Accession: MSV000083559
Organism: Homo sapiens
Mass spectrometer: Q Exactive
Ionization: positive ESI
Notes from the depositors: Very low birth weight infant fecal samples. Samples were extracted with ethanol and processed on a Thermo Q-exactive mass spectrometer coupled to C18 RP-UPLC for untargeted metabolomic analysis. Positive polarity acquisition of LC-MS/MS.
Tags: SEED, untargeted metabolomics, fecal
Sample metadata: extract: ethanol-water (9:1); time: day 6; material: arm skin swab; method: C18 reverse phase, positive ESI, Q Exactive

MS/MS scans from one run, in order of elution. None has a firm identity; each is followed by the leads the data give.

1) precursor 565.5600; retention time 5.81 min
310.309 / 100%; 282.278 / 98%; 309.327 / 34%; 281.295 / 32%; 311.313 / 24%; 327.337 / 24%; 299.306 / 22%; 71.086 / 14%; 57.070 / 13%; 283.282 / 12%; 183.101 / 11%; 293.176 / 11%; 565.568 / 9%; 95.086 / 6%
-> Low-mass fragments fit 95.086 C7H11+, 71.086 C5H11+, 57.070 C4H9+.

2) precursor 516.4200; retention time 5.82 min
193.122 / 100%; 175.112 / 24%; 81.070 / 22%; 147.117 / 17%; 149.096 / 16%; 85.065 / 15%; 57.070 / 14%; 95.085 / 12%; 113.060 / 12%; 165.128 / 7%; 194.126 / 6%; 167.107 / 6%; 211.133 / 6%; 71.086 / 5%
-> Low-mass fragments fit 149.096 C10H13O+, 147.117 C11H15+, 95.085 C7H11+, 81.070 C6H9+, 71.086 C5H11+, 57.070 C4H9+.

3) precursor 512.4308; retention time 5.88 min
99.044 / 100% (C5H7O2+); 211.133 / 93% (C12H19O3+); 193.122 / 77% (C12H17O2+); 175.112 / 56% (C12H15O+); 133.101 / 45% (C10H13+); 101.060 / 42% (C5H9O2+); 113.060 / 36% (C6H9O2+); 85.065 / 33% (C5H9O+); 147.117 / 20% (C11H15+); 129.055 / 16% (C6H9O3+); 151.112 / 14% (C10H15O+); 55.055 / 14% (C4H7+); 157.101 / 12% (C12H13+); 165.128 / 12% (C11H17O+)
-> Ion C30H58NO5+, likely [M+NH4]+ of C30H54O5; structure open.

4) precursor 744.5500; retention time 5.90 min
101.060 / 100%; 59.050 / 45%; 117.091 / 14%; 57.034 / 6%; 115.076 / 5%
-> Low-mass fragments fit 59.050 C3H7O+, 57.034 C3H5O+. Tentative formulas, best first: C41H79NO8P+, score 0.19.

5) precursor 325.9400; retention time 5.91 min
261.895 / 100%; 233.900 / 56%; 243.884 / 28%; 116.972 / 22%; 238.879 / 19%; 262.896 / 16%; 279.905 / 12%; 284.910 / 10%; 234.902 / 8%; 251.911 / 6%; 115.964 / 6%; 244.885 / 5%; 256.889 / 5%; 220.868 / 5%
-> Reads as inorganic or metal-containing ion.

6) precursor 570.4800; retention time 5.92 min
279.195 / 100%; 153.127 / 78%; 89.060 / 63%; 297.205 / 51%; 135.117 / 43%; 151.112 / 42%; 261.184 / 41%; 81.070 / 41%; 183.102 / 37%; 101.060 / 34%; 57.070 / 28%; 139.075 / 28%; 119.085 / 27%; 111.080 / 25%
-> Low-mass fragments fit 151.112 C10H15O+, 135.117 C10H15+, 119.085 C9H11+, 89.060 C4H9O2+, 81.070 C6H9+, 57.070 C4H9+. Commonly read as 89.060 (polyethylene glycol unit), though other structures fit.

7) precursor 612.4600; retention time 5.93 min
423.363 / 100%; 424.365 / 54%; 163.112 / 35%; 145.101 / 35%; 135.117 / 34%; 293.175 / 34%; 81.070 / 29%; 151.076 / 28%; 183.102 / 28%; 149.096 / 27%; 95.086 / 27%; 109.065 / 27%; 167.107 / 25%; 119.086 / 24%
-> Low-mass fragments fit 145.101 C11H13+, 135.117 C10H15+, 119.086 C9H11+, 95.086 C7H11+, 81.070 C6H9+.

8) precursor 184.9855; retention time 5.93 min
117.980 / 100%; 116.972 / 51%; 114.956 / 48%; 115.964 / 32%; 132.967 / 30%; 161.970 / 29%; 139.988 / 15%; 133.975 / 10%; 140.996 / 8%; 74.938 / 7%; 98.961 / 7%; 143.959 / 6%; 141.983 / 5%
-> Reads as inorganic or metal-containing ion.
